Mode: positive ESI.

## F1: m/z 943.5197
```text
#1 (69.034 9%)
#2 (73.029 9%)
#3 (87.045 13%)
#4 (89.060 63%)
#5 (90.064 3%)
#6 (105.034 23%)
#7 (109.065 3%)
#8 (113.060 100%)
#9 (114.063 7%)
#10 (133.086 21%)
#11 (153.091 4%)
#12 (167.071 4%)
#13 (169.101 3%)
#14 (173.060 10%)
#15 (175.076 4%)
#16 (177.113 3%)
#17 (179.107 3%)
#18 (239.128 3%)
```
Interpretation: By mass alone: 89.060 C4H9O2+, 87.045 C4H7O2+, 73.029 C3H5O2+. Often a marker: 89.060 (polyethylene glycol unit); isomers are possible. No formula scored well. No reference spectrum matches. Elutes at 17.6 min.

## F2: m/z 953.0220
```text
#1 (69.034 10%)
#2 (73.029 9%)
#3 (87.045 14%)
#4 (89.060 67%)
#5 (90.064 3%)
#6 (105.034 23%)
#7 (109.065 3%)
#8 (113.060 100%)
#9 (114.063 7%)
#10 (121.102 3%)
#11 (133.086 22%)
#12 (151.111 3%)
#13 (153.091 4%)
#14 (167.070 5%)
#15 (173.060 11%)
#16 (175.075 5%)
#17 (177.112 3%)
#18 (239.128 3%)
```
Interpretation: By mass alone: 89.060 C4H9O2+, 87.045 C4H7O2+, 73.029 C3H5O2+. Often a marker: 89.060 (polyethylene glycol unit); isomers are possible. No formula scored well. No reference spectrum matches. Elutes at 17.6 min.

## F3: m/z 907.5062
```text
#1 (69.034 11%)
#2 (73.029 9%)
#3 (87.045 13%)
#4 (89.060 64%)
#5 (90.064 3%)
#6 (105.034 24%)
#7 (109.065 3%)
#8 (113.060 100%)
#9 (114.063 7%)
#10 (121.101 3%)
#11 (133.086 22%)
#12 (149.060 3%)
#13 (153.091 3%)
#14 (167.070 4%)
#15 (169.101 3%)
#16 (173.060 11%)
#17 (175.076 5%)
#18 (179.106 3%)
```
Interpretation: By mass alone: 89.060 C4H9O2+, 87.045 C4H7O2+, 73.029 C3H5O2+. Often a marker: 89.060 (polyethylene glycol unit); isomers are possible. No formula scored well. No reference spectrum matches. Elutes at 17.6 min.

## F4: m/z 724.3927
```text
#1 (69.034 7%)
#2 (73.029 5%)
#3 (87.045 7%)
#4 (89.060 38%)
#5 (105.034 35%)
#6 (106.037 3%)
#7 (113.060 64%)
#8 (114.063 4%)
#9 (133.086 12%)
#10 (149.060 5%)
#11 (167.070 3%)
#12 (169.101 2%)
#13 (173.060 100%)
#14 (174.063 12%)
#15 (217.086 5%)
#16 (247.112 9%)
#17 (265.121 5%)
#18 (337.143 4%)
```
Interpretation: By mass alone: 89.060 C4H9O2+, 87.045 C4H7O2+, 73.029 C3H5O2+. Often a marker: 89.060 (polyethylene glycol unit); isomers are possible. No formula scored well. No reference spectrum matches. Elutes at 17.6 min.

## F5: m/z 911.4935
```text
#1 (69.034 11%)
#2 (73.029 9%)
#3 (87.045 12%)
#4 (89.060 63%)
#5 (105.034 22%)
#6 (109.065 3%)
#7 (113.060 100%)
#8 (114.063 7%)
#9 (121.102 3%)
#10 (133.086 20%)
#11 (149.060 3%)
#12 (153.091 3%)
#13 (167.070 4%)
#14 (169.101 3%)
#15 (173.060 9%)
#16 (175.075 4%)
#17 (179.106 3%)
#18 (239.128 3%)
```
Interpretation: By mass alone: 89.060 C4H9O2+, 87.045 C4H7O2+, 73.029 C3H5O2+. Often a marker: 89.060 (polyethylene glycol unit); isomers are possible. No formula scored well. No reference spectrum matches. Elutes at 17.6 min.

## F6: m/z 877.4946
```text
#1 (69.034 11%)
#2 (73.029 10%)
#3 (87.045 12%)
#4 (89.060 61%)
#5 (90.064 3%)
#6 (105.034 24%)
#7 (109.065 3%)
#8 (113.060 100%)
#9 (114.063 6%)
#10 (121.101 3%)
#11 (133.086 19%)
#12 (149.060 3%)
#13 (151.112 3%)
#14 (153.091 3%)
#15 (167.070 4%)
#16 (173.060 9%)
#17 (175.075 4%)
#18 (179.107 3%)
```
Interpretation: By mass alone: 89.060 C4H9O2+, 87.045 C4H7O2+, 73.029 C3H5O2+. Often a marker: 89.060 (polyethylene glycol unit); isomers are possible. No formula scored well. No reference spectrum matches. Elutes at 17.6 min.

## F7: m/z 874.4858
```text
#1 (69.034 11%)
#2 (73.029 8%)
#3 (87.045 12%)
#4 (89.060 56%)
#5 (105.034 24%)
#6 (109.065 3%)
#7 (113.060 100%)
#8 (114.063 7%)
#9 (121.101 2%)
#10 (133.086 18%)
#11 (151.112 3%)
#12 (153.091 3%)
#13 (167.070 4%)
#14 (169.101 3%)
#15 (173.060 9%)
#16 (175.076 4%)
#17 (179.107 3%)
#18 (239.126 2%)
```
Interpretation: By mass alone: 89.060 C4H9O2+, 87.045 C4H7O2+, 73.029 C3H5O2+. Often a marker: 89.060 (polyethylene glycol unit); isomers are possible. No formula scored well. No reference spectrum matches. Elutes at 17.6 min.

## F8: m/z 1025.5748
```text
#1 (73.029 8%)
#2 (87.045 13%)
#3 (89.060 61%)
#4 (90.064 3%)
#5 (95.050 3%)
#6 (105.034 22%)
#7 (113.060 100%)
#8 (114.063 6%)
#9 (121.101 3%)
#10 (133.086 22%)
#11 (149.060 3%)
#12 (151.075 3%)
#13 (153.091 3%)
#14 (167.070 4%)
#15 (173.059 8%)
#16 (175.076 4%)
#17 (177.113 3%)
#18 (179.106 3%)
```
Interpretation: By mass alone: 89.060 C4H9O2+, 87.045 C4H7O2+, 73.029 C3H5O2+. Often a marker: 89.060 (polyethylene glycol unit); isomers are possible. No formula scored well. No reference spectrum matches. Elutes at 17.6 min.

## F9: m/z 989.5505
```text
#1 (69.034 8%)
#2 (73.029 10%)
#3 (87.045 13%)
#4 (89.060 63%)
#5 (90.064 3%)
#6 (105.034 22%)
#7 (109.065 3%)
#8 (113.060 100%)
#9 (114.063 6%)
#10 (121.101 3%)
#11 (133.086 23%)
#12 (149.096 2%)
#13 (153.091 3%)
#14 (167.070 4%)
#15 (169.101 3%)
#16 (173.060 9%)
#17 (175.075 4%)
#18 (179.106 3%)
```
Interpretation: By mass alone: 89.060 C4H9O2+, 87.045 C4H7O2+, 73.029 C3H5O2+. Often a marker: 89.060 (polyethylene glycol unit); isomers are possible. No formula scored well. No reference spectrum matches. Elutes at 17.7 min.

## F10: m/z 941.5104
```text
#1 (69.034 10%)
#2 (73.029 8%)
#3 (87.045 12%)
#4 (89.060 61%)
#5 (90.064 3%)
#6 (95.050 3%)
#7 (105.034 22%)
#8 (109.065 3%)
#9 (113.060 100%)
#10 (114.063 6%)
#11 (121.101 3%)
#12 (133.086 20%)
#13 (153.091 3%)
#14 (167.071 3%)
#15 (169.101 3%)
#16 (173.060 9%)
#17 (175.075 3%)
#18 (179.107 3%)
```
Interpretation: By mass alone: 89.060 C4H9O2+, 87.045 C4H7O2+, 73.029 C3H5O2+. Often a marker: 89.060 (polyethylene glycol unit); isomers are possible. No formula scored well. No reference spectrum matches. Elutes at 17.7 min.

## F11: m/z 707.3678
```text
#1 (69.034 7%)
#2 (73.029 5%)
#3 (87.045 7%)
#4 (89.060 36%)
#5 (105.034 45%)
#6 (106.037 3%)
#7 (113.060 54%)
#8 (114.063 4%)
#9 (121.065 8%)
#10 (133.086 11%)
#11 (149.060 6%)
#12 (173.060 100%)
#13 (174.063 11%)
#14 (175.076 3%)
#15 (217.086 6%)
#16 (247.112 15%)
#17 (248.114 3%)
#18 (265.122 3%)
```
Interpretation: By mass alone: 89.060 C4H9O2+, 87.045 C4H7O2+. Often a marker: 89.060 (polyethylene glycol unit); isomers are possible. No formula scored well. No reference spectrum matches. Elutes at 17.7 min.

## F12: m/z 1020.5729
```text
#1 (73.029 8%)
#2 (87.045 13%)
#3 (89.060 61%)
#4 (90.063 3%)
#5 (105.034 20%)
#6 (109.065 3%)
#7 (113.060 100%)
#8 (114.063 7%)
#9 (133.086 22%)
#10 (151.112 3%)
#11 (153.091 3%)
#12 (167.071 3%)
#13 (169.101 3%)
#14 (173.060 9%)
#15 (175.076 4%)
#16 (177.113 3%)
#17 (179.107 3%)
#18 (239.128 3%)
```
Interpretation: Best ion formula, uncertain: C50H86NO20+. Confidence 0.57. Elutes at 17.7 min.
Assigned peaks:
  113.060 C6H9O2+
  105.034 C7H5O+
  89.060 C4H9O2+
  87.045 C4H7O2+
  73.029 C3H5O2+

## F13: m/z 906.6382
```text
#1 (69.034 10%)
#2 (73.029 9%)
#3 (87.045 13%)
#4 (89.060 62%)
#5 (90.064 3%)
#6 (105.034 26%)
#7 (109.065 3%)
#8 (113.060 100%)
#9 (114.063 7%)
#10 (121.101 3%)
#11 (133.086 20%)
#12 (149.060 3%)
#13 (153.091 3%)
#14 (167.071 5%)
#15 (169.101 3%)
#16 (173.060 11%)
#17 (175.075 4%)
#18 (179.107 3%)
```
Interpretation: By mass alone: 89.060 C4H9O2+, 87.045 C4H7O2+, 73.029 C3H5O2+. Often a marker: 89.060 (polyethylene glycol unit); isomers are possible. No formula scored well. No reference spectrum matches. Elutes at 17.7 min.

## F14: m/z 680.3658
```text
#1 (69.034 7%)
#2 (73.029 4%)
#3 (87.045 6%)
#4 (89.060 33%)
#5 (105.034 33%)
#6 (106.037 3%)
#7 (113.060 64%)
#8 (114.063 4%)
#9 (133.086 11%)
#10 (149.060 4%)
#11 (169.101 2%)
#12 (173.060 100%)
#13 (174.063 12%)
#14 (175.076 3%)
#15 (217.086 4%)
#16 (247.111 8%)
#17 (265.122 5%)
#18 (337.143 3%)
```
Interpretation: By mass alone: 89.060 C4H9O2+, 87.045 C4H7O2+. Often a marker: 89.060 (polyethylene glycol unit); isomers are possible. No formula scored well. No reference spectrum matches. Elutes at 17.7 min.

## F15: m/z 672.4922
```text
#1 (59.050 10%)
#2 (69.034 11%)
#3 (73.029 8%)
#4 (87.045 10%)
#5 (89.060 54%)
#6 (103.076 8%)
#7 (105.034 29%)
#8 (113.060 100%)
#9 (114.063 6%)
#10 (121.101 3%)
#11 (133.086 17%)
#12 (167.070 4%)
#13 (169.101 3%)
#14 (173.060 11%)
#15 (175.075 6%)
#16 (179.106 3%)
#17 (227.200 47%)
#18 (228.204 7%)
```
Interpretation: [M+NH4]+ of C33H66O12; a weak lead is CCCCCCCCCCCC(=O)OCCOCCOCCOCCOCCOCCOCCOCCOCCOCCOC or something close to it. Confidence 0.59. Elutes at 17.7 min.
Assigned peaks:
  227.200 C14H27O2+
  175.075 C11H11O2+
  167.070 C9H11O3+
  113.060 C6H9O2+
  105.034 C7H5O+
  103.076 C5H11O2+
  89.060 C4H9O2+
  87.045 C4H7O2+
  73.029 C3H5O2+
  69.034 C4H5O+
  59.050 C3H7O+
Possible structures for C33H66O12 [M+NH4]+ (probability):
  59% CCCCCCCCCCCC(=O)OCCOCCOCCOCCOCCOCCOCCOCCOCCOCCOC
  41% none of these

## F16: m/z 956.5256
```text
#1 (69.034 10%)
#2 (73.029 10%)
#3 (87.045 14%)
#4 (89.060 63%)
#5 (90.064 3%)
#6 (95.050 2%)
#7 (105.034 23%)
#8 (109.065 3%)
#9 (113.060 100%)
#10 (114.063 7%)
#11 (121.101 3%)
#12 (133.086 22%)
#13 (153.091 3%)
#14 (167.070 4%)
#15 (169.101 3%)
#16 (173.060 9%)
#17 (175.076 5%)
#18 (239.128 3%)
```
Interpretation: By mass alone: 89.060 C4H9O2+, 87.045 C4H7O2+, 73.029 C3H5O2+. Often a marker: 89.060 (polyethylene glycol unit); isomers are possible. No formula scored well. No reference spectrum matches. Elutes at 17.7 min.

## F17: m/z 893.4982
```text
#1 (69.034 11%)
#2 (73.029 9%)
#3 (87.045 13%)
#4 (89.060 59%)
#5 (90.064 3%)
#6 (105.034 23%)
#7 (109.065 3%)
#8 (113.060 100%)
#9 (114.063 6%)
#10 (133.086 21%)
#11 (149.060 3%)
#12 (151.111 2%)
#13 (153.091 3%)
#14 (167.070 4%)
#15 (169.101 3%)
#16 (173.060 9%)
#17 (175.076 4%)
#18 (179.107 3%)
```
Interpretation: By mass alone: 89.060 C4H9O2+, 87.045 C4H7O2+, 73.029 C3H5O2+. Often a marker: 89.060 (polyethylene glycol unit); isomers are possible. No formula scored well. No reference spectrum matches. Elutes at 17.7 min.

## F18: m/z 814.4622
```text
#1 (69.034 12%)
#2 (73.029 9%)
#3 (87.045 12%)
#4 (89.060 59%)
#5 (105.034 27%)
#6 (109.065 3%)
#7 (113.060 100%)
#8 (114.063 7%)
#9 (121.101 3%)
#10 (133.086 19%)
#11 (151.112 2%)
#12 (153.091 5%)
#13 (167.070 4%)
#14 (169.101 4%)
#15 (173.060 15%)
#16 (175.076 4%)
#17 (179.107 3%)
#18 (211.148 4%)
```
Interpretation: By mass alone: 89.060 C4H9O2+, 87.045 C4H7O2+, 73.029 C3H5O2+. Often a marker: 89.060 (polyethylene glycol unit); isomers are possible. No formula scored well. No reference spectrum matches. Elutes at 17.7 min.

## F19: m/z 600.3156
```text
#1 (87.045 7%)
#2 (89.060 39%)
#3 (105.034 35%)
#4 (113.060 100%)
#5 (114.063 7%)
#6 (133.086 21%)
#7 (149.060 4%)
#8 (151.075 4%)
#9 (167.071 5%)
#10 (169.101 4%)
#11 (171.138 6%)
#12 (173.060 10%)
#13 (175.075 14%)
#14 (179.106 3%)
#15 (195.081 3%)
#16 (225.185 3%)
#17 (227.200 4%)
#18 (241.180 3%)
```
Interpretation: By mass alone: 89.060 C4H9O2+, 87.045 C4H7O2+. Often a marker: 89.060 (polyethylene glycol unit); isomers are possible. Ranked ion formulas (unconfirmed): C33H46NO9+ (score 0.16, explains 96%). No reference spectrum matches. Elutes at 17.7 min.

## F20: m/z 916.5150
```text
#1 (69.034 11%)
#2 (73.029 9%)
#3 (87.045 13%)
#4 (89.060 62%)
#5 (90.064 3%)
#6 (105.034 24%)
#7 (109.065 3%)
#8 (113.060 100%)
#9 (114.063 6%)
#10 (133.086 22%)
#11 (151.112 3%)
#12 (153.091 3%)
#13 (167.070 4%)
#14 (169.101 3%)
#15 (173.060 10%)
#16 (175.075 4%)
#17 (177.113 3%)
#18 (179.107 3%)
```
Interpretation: By mass alone: 89.060 C4H9O2+, 87.045 C4H7O2+, 73.029 C3H5O2+. Often a marker: 89.060 (polyethylene glycol unit); isomers are possible. No formula scored well. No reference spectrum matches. Elutes at 17.7 min.

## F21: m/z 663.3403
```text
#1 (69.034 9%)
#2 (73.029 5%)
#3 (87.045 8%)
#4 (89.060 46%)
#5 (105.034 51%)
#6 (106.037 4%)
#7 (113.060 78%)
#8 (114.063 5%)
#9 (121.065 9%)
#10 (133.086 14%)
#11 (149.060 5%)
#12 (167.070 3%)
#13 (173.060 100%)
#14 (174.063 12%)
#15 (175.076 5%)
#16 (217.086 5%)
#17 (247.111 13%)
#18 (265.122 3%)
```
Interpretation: By mass alone: 89.060 C4H9O2+, 87.045 C4H7O2+, 73.029 C3H5O2+. Often a marker: 89.060 (polyethylene glycol unit); isomers are possible. No formula scored well. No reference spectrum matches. Elutes at 17.7 min.

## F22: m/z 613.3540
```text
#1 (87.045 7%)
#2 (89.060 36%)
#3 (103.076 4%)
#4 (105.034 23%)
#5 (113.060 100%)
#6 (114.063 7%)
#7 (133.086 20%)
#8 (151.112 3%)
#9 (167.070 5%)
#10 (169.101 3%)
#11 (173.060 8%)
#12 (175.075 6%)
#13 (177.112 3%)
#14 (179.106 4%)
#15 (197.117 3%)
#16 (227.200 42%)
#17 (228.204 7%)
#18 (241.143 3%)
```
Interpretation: By mass alone: 89.060 C4H9O2+, 87.045 C4H7O2+. Often a marker: 89.060 (polyethylene glycol unit); isomers are possible. Ranked ion formulas (unconfirmed): C32H53O11+ (score 0.08, explains 89%). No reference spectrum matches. Elutes at 17.7 min.

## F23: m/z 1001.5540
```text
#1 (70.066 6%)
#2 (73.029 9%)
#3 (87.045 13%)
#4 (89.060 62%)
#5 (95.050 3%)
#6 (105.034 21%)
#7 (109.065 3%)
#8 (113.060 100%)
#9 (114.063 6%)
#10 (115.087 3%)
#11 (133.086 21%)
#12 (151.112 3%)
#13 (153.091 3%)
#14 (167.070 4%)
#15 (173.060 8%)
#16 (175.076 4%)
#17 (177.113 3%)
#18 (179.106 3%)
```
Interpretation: By mass alone: 89.060 C4H9O2+, 87.045 C4H7O2+, 73.029 C3H5O2+, 70.066 C4H8N+. Often a marker: 89.060 (polyethylene glycol unit); isomers are possible. No formula scored well. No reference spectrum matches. Elutes at 17.7 min.

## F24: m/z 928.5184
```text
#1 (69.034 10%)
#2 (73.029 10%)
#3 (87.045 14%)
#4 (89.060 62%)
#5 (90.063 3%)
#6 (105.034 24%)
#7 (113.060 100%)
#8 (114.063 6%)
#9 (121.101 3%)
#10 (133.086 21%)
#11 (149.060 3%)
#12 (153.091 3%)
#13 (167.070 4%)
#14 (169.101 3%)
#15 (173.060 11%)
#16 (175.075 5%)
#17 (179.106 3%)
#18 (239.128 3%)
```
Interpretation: Best ion formula, uncertain: C47H78NO17+. Confidence 0.56. Elutes at 17.7 min.
Assigned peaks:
  175.075 C11H11O2+
  113.060 C6H9O2+
  105.034 C7H5O+
  89.060 C4H9O2+
  87.045 C4H7O2+
  73.029 C3H5O2+
  69.034 C4H5O+

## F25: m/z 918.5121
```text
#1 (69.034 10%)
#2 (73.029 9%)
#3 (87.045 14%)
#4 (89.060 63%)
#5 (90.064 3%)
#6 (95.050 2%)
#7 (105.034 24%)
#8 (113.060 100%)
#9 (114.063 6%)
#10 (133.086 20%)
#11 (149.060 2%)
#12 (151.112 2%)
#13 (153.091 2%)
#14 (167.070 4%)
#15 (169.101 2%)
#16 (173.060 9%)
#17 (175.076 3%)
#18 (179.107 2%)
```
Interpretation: By mass alone: 89.060 C4H9O2+, 87.045 C4H7O2+, 73.029 C3H5O2+. Often a marker: 89.060 (polyethylene glycol unit); isomers are possible. No formula scored well. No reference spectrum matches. Elutes at 17.7 min.

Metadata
Organism or sample type: Theonella swinhoei
Acquired on: Q Exactive
Study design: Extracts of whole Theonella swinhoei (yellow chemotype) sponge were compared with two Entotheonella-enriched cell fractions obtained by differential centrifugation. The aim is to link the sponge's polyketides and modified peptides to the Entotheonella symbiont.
Strain: yellow chemotype
Title: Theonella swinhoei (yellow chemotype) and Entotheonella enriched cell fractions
